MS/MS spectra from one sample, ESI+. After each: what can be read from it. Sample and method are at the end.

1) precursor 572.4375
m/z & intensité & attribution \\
83.086 & 65 & C6H11+ \\
85.101 & 256 & C6H13+ \\
87.044 & 84 & C4H7O2+ \\
87.081 & 11 &  \\
89.060 & 999 & C4H9O2+ \\
97.101 & 20 &  \\
99.117 & 30 &  \\
107.070 & 19 &  \\
113.133 & 49 & C8H17+ \\
117.091 & 147 & C6H13O2+ \\
129.091 & 11 &  \\
130.086 & 11 &  \\
131.070 & 26 &  \\
131.107 & 20 &  \\
133.086 & 486 &  \\
135.102 & 15 &  \\
141.164 & 33 &  \\
157.159 & 60 & C10H21O+ \\
161.117 & 31 &  \\
175.097 & 13 &  \\
175.133 & 11 &  \\
177.112 & 174 & C8H17O4+ \\
178.086 & 13 &  \\
198.186 & 10 &  \\
201.185 & 84 & C12H25O2+ \\
221.139 & 39 &  \\
229.217 & 14 &  \\
239.149 & 10 &  \\
245.212 & 61 & C14H29O3+ \\
273.243 & 24 &  \\
283.176 & 16 &  \\
415.254 & 25 &  \\
555.411 & 55 & C28H59O10+ loss of NH3 \\
572.440 & 22 & C28H62NO10+ precursor \\
Interpretation: Tentatively CCCCCCCCCCOCCOCCOCCOCCOCCOCCOCCOCCOCCO or a related isomer (C28H58O10, [M+NH4]+). Retention time: 10.0 min.
Possible structures for C28H58O10 [M+NH4]+ (probability): CCCCCCCCCCOCCOCCOCCOCCOCCOCCOCCOCCOCCO 55% | CC(C)CCCCCCCOCCOCCOCCOCCOCCOCCOCCOCCOCCO 3% | not listed 42%

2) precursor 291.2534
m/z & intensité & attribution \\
81.070 & 191 & C6H9+ \\
83.086 & 212 & C6H11+ \\
85.101 & 113 & C6H13+ \\
87.081 & 943 & C5H11O+ \\
89.060 & 294 &  \\
93.070 & 129 & C7H9+ \\
95.086 & 236 & C7H11+ \\
97.101 & 131 & C7H13+ \\
103.076 & 999 & C5H11O2+ \\
105.070 & 115 & C8H9+ \\
107.086 & 185 & C8H11+ \\
109.101 & 160 & C8H13+ \\
113.133 & 282 & C8H17+ \\
119.086 & 137 & C9H11+ \\
121.101 & 178 & C9H13+ \\
133.101 & 147 &  \\
135.117 & 138 & C10H15+ \\
145.101 & 95 &  \\
147.117 & 132 & C11H15+ \\
149.133 & 95 & C11H17+ \\
151.097 & 124 & C6H15O4+ \\
157.101 & 98 &  \\
157.159 & 285 & C10H21O+ \\
159.117 & 96 &  \\
171.117 & 102 &  \\
189.073 & 191 &  \\
189.164 & 117 & C14H21+ \\
203.089 & 370 &  \\
213.164 & 145 &  \\
215.201 & 254 & C13H27O2+ loss of C3H8O2 \\
217.104 & 96 &  \\
231.175 & 180 &  \\
249.186 & 123 &  \\
259.133 & 95 &  \\
259.169 & 221 &  \\
273.185 & 180 &  \\
Interpretation: Likely formula C16H34O4 ([M+H]+, ion C16H35O4+). Retention time: 10.3 min.

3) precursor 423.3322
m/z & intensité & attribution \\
81.070 & 18 &  \\
83.086 & 60 & C6H11+ \\
85.101 & 235 & C6H13+ \\
87.044 & 49 & C4H7O2+ \\
87.081 & 11 &  \\
89.060 & 999 & C4H9O2+ \\
93.070 & 13 &  \\
95.086 & 18 &  \\
97.101 & 17 &  \\
99.117 & 18 &  \\
107.070 & 28 &  \\
107.085 & 13 &  \\
109.101 & 15 &  \\
113.133 & 17 &  \\
117.091 & 29 &  \\
119.086 & 11 &  \\
121.101 & 12 &  \\
130.086 & 21 &  \\
131.107 & 29 &  \\
133.086 & 289 &  \\
141.164 & 18 &  \\
157.159 & 21 &  \\
177.112 & 93 & C8H17O4+ \\
195.123 & 14 &  \\
201.185 & 52 & C12H25O2+ \\
239.149 & 12 &  \\
283.176 & 32 &  \\
Interpretation: Tentatively CCCCCCCCCCOCCOCCOCCOCCOCCOCCO or a related isomer (C22H46O7, [M+H]+). Retention time: 10.1 min.
Possible structures for C22H46O7 [M+H]+ (probability): CCCCCCCCCCOCCOCCOCCOCCOCCOCCO 62% | CCCCCC(CCC)COCCOCCOCCOCCOCCOCCO 5% | not listed 33%

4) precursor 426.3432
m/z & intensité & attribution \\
81.070 & 19 &  \\
83.086 & 21 &  \\
85.101 & 111 & C6H13+ \\
87.044 & 29 &  \\
89.060 & 999 & C4H9O2+ \\
93.070 & 16 &  \\
95.086 & 26 &  \\
97.101 & 12 &  \\
101.060 & 23 &  \\
107.070 & 24 &  \\
107.086 & 18 &  \\
109.101 & 18 &  \\
111.081 & 11 &  \\
113.133 & 14 &  \\
115.076 & 11 &  \\
117.055 & 10 &  \\
117.091 & 14 &  \\
119.086 & 14 &  \\
121.102 & 14 &  \\
127.148 & 19 &  \\
130.086 & 24 &  \\
133.086 & 646 &  \\
135.117 & 11 &  \\
145.101 & 11 &  \\
147.117 & 10 &  \\
151.097 & 15 &  \\
159.117 & 12 &  \\
171.175 & 12 &  \\
177.112 & 179 & C8H17O4+ \\
195.123 & 43 & C8H19O5+ \\
221.137 & 20 &  \\
239.149 & 84 & C10H23O6+ \\
259.228 & 10 &  \\
283.176 & 285 & C12H27O7+ \\
297.191 & 14 &  \\
409.317 & 97 & C21H45O7+ loss of NH3 \\
Interpretation: Tentatively CCCCCCCCCOCCOCCOCCOCCOCCOCCO (C21H44O7, [M+NH4]+). Retention time: 10.0 min.
Possible structures for C21H44O7 [M+NH4]+ (probability): CCCCCCCCCOCCOCCOCCOCCOCCOCCO 64% | not listed 36%

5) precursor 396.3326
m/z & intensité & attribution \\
81.070 & 19 &  \\
83.086 & 88 & C6H11+ \\
85.101 & 516 & C6H13+ \\
87.044 & 23 &  \\
87.081 & 13 &  \\
89.060 & 999 & C4H9O2+ \\
95.086 & 13 &  \\
97.101 & 24 &  \\
99.117 & 45 & C7H15+ \\
103.075 & 18 &  \\
107.071 & 21 &  \\
109.101 & 12 &  \\
115.112 & 11 &  \\
117.091 & 26 &  \\
130.086 & 16 &  \\
131.071 & 13 &  \\
133.086 & 719 &  \\
141.164 & 42 & C10H21+ \\
151.097 & 61 & C6H15O4+ \\
173.154 & 12 &  \\
177.113 & 136 & C8H17O4+ \\
187.170 & 27 &  \\
195.123 & 44 & C8H19O5+ \\
221.138 & 15 &  \\
229.217 & 26 &  \\
239.149 & 414 & C10H23O6+ \\
245.211 & 10 &  \\
273.243 & 28 &  \\
335.280 & 15 &  \\
379.306 & 388 & C20H43O6+ loss of NH3 \\
Interpretation: Tentatively 2-[2-[2-[2-(2-decoxyethoxy)ethoxy]ethoxy]ethoxy]ethanol, CCCCCCCCCCOCCOCCOCCOCCOCCO or a related isomer (C20H42O6, [M+NH4]+). Retention time: 10.1 min.
Possible structures for C20H42O6 [M+NH4]+ (probability): 2-[2-[2-[2-(2-decoxyethoxy)ethoxy]ethoxy]ethoxy]ethanol, CCCCCCCCCCOCCOCCOCCOCCOCCO 51% | CCCCC(C)CCCCOCCOCCOCCOCCOCCO 6% | CCCCCCC(C)CCOCCOCCOCCOCCOCCO 5% | CC(C)CCCCCCCOCCOCCOCCOCCOCCO 4% | CCCCCC(C)CCCOCCOCCOCCOCCOCCO 4% | not listed 30%

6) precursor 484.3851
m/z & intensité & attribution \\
81.070 & 21 &  \\
83.086 & 26 &  \\
85.101 & 150 & C6H13+ \\
87.044 & 40 & C4H7O2+ \\
89.060 & 999 & C4H9O2+ \\
93.070 & 12 &  \\
95.086 & 23 &  \\
97.101 & 19 &  \\
99.117 & 15 &  \\
105.070 & 11 &  \\
107.070 & 21 &  \\
107.086 & 15 &  \\
109.101 & 19 &  \\
111.117 & 11 &  \\
113.133 & 26 &  \\
117.055 & 11 &  \\
117.091 & 34 &  \\
119.086 & 13 &  \\
121.101 & 14 &  \\
130.086 & 18 &  \\
131.071 & 15 &  \\
133.086 & 652 &  \\
141.164 & 20 &  \\
151.097 & 11 &  \\
159.117 & 12 &  \\
171.175 & 14 &  \\
177.112 & 160 & C8H17O4+ \\
195.123 & 16 &  \\
221.138 & 27 &  \\
229.217 & 20 &  \\
239.149 & 70 & C10H23O6+ \\
273.244 & 13 &  \\
283.175 & 31 &  \\
297.191 & 19 &  \\
327.202 & 162 & C14H31O8+ \\
467.359 & 61 & C24H51O8+ loss of NH3 \\
Interpretation: Tentatively CCCCCCCCCCOCCOCCOCCOCCOCCOCCOCCO or a related isomer (C24H50O8, [M+NH4]+). Retention time: 10.3 min.
Possible structures for C24H50O8 [M+NH4]+ (probability): CCCCCCCCCCOCCOCCOCCOCCOCCOCCOCCO 65% | not listed 35%

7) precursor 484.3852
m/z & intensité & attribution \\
81.070 & 13 &  \\
83.086 & 82 & C6H11+ \\
85.101 & 334 & C6H13+ \\
87.044 & 58 & C4H7O2+ \\
87.081 & 14 &  \\
89.060 & 999 & C4H9O2+ \\
97.101 & 22 &  \\
99.117 & 37 &  \\
107.070 & 14 &  \\
113.133 & 45 & C8H17+ \\
117.091 & 107 & C6H13O2+ \\
130.086 & 10 &  \\
131.071 & 15 &  \\
131.107 & 17 &  \\
133.086 & 570 &  \\
135.102 & 18 &  \\
141.164 & 41 & C10H21+ \\
157.159 & 61 & C10H21O+ \\
161.117 & 13 &  \\
175.133 & 14 &  \\
177.112 & 177 & C8H17O4+ \\
198.186 & 10 &  \\
201.185 & 52 & C12H25O2+ \\
221.139 & 46 & C10H21O5+ \\
229.217 & 24 &  \\
239.149 & 26 &  \\
245.212 & 73 & C14H29O3+ \\
273.243 & 39 &  \\
283.176 & 22 &  \\
327.202 & 101 & C14H31O8+ \\
379.305 & 10 &  \\
467.359 & 146 & C24H51O8+ loss of NH3 \\
484.389 & 10 & C24H54NO8+ precursor \\
Interpretation: Tentatively CCCCCCCCCCOCCOCCOCCOCCOCCOCCOCCO or a related isomer (C24H50O8, [M+NH4]+). Retention time: 10.1 min.
Possible structures for C24H50O8 [M+NH4]+ (probability): CCCCCCCCCCOCCOCCOCCOCCOCCOCCOCCO 65% | not listed 35%

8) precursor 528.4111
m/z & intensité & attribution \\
81.070 & 13 &  \\
83.086 & 66 & C6H11+ \\
85.101 & 368 & C6H13+ \\
87.044 & 55 & C4H7O2+ \\
89.060 & 999 & C4H9O2+ \\
97.101 & 16 &  \\
99.117 & 36 &  \\
107.070 & 13 &  \\
117.055 & 158 & C5H9O3+ \\
117.091 & 65 & C6H13O2+ \\
130.087 & 11 &  \\
131.070 & 23 &  \\
133.086 & 649 &  \\
141.164 & 57 & C10H21+ \\
161.081 & 18 &  \\
161.117 & 12 &  \\
175.097 & 11 &  \\
177.112 & 201 & C8H17O4+ \\
185.190 & 20 &  \\
221.139 & 43 & C10H21O5+ \\
229.217 & 57 & C14H29O2+ \\
239.149 & 18 &  \\
273.243 & 49 & C16H33O3+ \\
283.176 & 28 &  \\
327.201 & 23 &  \\
371.228 & 76 & C16H35O9+ \\
467.358 & 10 &  \\
511.385 & 115 & C26H55O9+ loss of NH3 \\
528.405 & 18 &  \\
Interpretation: Tentatively CCCCCCCCCCOCCOCCOCCOCCOCCOCCOCCOCCO or a related isomer (C26H54O9, [M+NH4]+). Class: Organooxygen compounds. Retention time: 10.2 min.
Possible structures for C26H54O9 [M+NH4]+ (probability): CCCCCCCCCCOCCOCCOCCOCCOCCOCCOCCOCCO 69% | not listed 31%

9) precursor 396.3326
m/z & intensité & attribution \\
83.086 & 16 &  \\
85.101 & 165 & C6H13+ \\
87.044 & 15 &  \\
89.060 & 999 & C4H9O2+ \\
99.117 & 13 &  \\
107.070 & 21 &  \\
133.086 & 665 &  \\
141.164 & 15 &  \\
151.097 & 55 & C6H15O4+ \\
177.112 & 114 & C8H17O4+ \\
195.123 & 45 & C8H19O5+ \\
229.217 & 16 &  \\
239.149 & 520 & C10H23O6+ \\
379.306 & 121 & C20H43O6+ loss of NH3 \\
Interpretation: Tentatively 2-[2-[2-[2-(2-decoxyethoxy)ethoxy]ethoxy]ethoxy]ethanol, CCCCCCCCCCOCCOCCOCCOCCOCCO or a related isomer (C20H42O6, [M+NH4]+). Retention time: 10.3 min.
Possible structures for C20H42O6 [M+NH4]+ (probability): 2-[2-[2-[2-(2-decoxyethoxy)ethoxy]ethoxy]ethoxy]ethanol, CCCCCCCCCCOCCOCCOCCOCCOCCO 51% | CCCCC(C)CCCCOCCOCCOCCOCCOCCO 6% | CCCCCCC(C)CCOCCOCCOCCOCCOCCO 5% | CC(C)CCCCCCCOCCOCCOCCOCCOCCO 4% | CCCCCC(C)CCCOCCOCCOCCOCCOCCO 4% | not listed 30%

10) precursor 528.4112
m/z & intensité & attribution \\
83.086 & 76 & C6H11+ \\
85.101 & 288 & C6H13+ \\
87.044 & 65 & C4H7O2+ \\
89.060 & 999 & C4H9O2+ \\
97.101 & 21 &  \\
99.117 & 28 &  \\
107.070 & 17 &  \\
113.133 & 23 &  \\
117.091 & 97 & C6H13O2+ \\
130.086 & 17 &  \\
131.070 & 19 &  \\
131.107 & 29 &  \\
133.086 & 507 &  \\
135.102 & 13 &  \\
141.164 & 28 &  \\
157.159 & 33 &  \\
161.117 & 25 &  \\
177.112 & 180 & C8H17O4+ \\
198.185 & 10 &  \\
201.185 & 86 & C12H25O2+ \\
221.139 & 32 &  \\
229.217 & 20 &  \\
239.149 & 15 &  \\
245.212 & 32 &  \\
273.243 & 30 &  \\
283.176 & 27 &  \\
327.202 & 14 &  \\
371.228 & 49 & C16H35O9+ \\
511.385 & 89 & C26H55O9+ loss of NH3 \\
528.412 & 18 & C26H58NO9+ precursor \\
Interpretation: Tentatively CCCCCCCCCCOCCOCCOCCOCCOCCOCCOCCOCCO or a related isomer (C26H54O9, [M+NH4]+). Class: Organooxygen compounds. Retention time: 10.1 min.
Possible structures for C26H54O9 [M+NH4]+ (probability): CCCCCCCCCCOCCOCCOCCOCCOCCOCCOCCOCCO 69% | not listed 31%

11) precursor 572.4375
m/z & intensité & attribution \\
83.086 & 25 &  \\
85.101 & 205 & C6H13+ \\
87.044 & 65 & C4H7O2+ \\
89.060 & 999 & C4H9O2+ \\
99.117 & 24 &  \\
107.070 & 17 &  \\
117.091 & 56 & C6H13O2+ \\
130.086 & 15 &  \\
131.071 & 23 &  \\
133.086 & 589 &  \\
141.164 & 34 &  \\
175.097 & 10 &  \\
177.112 & 180 & C8H17O4+ \\
185.190 & 20 &  \\
221.139 & 34 &  \\
229.217 & 37 &  \\
239.149 & 12 &  \\
273.243 & 33 &  \\
283.176 & 16 &  \\
327.202 & 15 &  \\
371.228 & 11 &  \\
415.254 & 55 & C18H39O10+ \\
555.412 & 45 & C28H59O10+ loss of NH3 \\
572.439 & 14 & C28H62NO10+ precursor \\
Interpretation: Tentatively CCCCCCCCCCOCCOCCOCCOCCOCCOCCOCCOCCOCCO or a related isomer (C28H58O10, [M+NH4]+). Class: Organooxygen compounds. Retention time: 10.3 min.
Possible structures for C28H58O10 [M+NH4]+ (probability): CCCCCCCCCCOCCOCCOCCOCCOCCOCCOCCOCCOCCO 52% | CC(C)CCCCCCCOCCOCCOCCOCCOCCOCCOCCOCCOCCO 4% | not listed 44%

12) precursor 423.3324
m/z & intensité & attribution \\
81.070 & 195 & C6H9+ \\
83.086 & 102 & C6H11+ \\
85.101 & 354 & C6H13+ \\
87.044 & 73 & C4H7O2+ \\
89.060 & 765 & C4H9O2+ \\
93.070 & 119 & C7H9+ \\
95.086 & 206 & C7H11+ \\
97.101 & 111 & C7H13+ \\
99.081 & 69 & C6H11O+ \\
101.060 & 66 & C5H9O2+ \\
101.096 & 92 & C6H13O+ \\
105.070 & 97 & C8H9+ \\
107.086 & 161 & C8H11+ \\
109.101 & 151 & C8H13+ \\
115.076 & 87 & C6H11O2+ \\
115.112 & 805 & C7H15O+ \\
117.055 & 199 & C5H9O3+ \\
117.091 & 675 & C6H13O2+ \\
119.086 & 124 & C9H11+ \\
121.101 & 159 & C9H13+ \\
123.081 & 71 & C8H11O+ \\
123.117 & 97 & C9H15+ \\
131.086 & 75 & C10H11+ \\
133.086 & 166 &  \\
133.101 & 107 &  \\
135.081 & 80 & C9H11O+ \\
135.117 & 86 & C10H15+ \\
145.101 & 100 & C11H13+ \\
147.117 & 96 & C11H15+ \\
149.096 & 69 & C10H13O+ \\
149.133 & 77 & C11H17+ \\
159.117 & 112 & C12H15+ \\
161.133 & 75 & C12H17+ \\
171.117 & 80 & C13H15+ \\
173.154 & 999 & C10H21O2+ \\
327.233 & 88 &  \\
Interpretation: Likely formula C22H46O7 ([M+H]+, ion C22H47O7+). Retention time: 10.0 min.
Possible structures for C22H46O7 [M+H]+ (probability): CCCCOCC(C)OCC(C)OCC(C)OCC(C)OCC(C)OCC(C)O 10% | CC(C)COC(C)COC(C)COC(C)COC(C)COC(C)COC(C)CO 7% | CCCCOC(C)COC(C)COC(C)COC(C)COC(C)COC(C)CO 6% | not listed 77%

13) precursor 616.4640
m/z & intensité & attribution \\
83.086 & 63 & C6H11+ \\
85.101 & 228 & C6H13+ \\
87.044 & 101 & C4H7O2+ \\
89.060 & 999 & C4H9O2+ \\
91.076 & 11 &  \\
97.101 & 18 &  \\
99.117 & 23 &  \\
103.076 & 10 &  \\
107.071 & 24 &  \\
113.133 & 41 & C8H17+ \\
117.091 & 166 & C6H13O2+ \\
129.091 & 13 &  \\
130.086 & 21 &  \\
131.070 & 29 &  \\
131.107 & 18 &  \\
133.086 & 483 &  \\
135.102 & 17 &  \\
141.164 & 24 &  \\
157.159 & 50 & C10H21O+ \\
161.118 & 41 & C8H17O3+ \\
175.097 & 17 &  \\
175.133 & 10 &  \\
177.112 & 169 & C8H17O4+ \\
198.186 & 19 &  \\
201.185 & 97 & C12H25O2+ \\
221.139 & 36 &  \\
229.216 & 13 &  \\
239.149 & 12 &  \\
245.212 & 50 & C14H29O3+ \\
273.243 & 25 &  \\
283.175 & 19 &  \\
459.280 & 15 &  \\
599.438 & 37 &  \\
616.464 & 25 & C30H66NO11+ precursor \\
Interpretation: Tentatively CCCCCCCCCCOCCOCCOCCOCCOCCOCCOCCOCCOCCOCCO or a related isomer (C30H62O11, [M+NH4]+). Retention time: 10.0 min.
Possible structures for C30H62O11 [M+NH4]+ (probability): CCCCCCCCCCOCCOCCOCCOCCOCCOCCOCCOCCOCCOCCO 59% | not listed 41%

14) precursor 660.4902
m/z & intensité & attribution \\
83.086 & 24 &  \\
85.101 & 212 & C6H13+ \\
87.044 & 107 & C4H7O2+ \\
89.060 & 999 & C4H9O2+ \\
97.101 & 12 &  \\
99.117 & 23 &  \\
107.070 & 23 &  \\
117.091 & 77 & C6H13O2+ \\
130.086 & 23 &  \\
131.071 & 61 & C6H11O3+ \\
132.074 & 12 &  \\
133.086 & 581 &  \\
135.102 & 13 &  \\
141.164 & 30 &  \\
145.086 & 93 & C7H13O3+ \\
146.090 & 35 &  \\
147.091 & 16 &  \\
161.118 & 13 &  \\
175.097 & 17 &  \\
177.112 & 180 & C8H17O4+ \\
185.190 & 13 &  \\
221.139 & 34 &  \\
229.217 & 28 &  \\
239.149 & 12 &  \\
273.243 & 29 &  \\
283.175 & 16 &  \\
503.307 & 22 &  \\
643.464 & 29 &  \\
660.488 & 19 & C32H70NO12+ precursor \\
Interpretation: Tentatively CCCCCCCCCCOCCOCCOCCOCCOCCOCCOCCOCCOCCOCCOCCO or a related isomer (C32H66O12, [M+NH4]+). Retention time: 10.2 min.
Possible structures for C32H66O12 [M+NH4]+ (probability): CCCCCCCCCCOCCOCCOCCOCCOCCOCCOCCOCCOCCOCCOCCO 59% | not listed 41%

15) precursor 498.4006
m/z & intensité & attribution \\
81.070 & 17 &  \\
83.086 & 24 &  \\
85.101 & 122 & C6H13+ \\
87.044 & 60 & C4H7O2+ \\
87.081 & 16 &  \\
89.060 & 908 & C4H9O2+ \\
95.086 & 21 &  \\
97.101 & 54 & C7H13+ \\
99.081 & 22 &  \\
101.096 & 107 & C6H13O+ \\
103.039 & 91 & C4H7O3+ \\
103.076 & 32 &  \\
107.071 & 18 &  \\
113.133 & 33 &  \\
115.076 & 35 &  \\
115.112 & 626 & C7H15O+ \\
117.055 & 49 & C5H9O3+ \\
117.091 & 465 & C6H13O2+ \\
131.071 & 17 &  \\
131.107 & 88 & C7H15O2+ \\
133.086 & 171 &  \\
157.159 & 44 & C10H21O+ \\
159.138 & 16 &  \\
173.154 & 999 & C10H21O2+ \\
175.133 & 95 & C9H19O3+ \\
177.112 & 102 & C8H17O4+ \\
201.185 & 227 & C12H25O2+ \\
231.196 & 106 & C13H27O3+ \\
233.175 & 34 &  \\
235.152 & 16 &  \\
245.211 & 41 & C14H29O3+ \\
251.186 & 23 &  \\
289.238 & 15 &  \\
307.249 & 20 &  \\
327.202 & 22 &  \\
481.376 & 90 & C25H53O8+ loss of NH3 \\
Interpretation: Likely formula C25H52O8 ([M+NH4]+, ion C25H56NO8+). Retention time: 10.3 min.

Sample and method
Source given for the study: environmental samples
Acquired on: Q Exactive
Sample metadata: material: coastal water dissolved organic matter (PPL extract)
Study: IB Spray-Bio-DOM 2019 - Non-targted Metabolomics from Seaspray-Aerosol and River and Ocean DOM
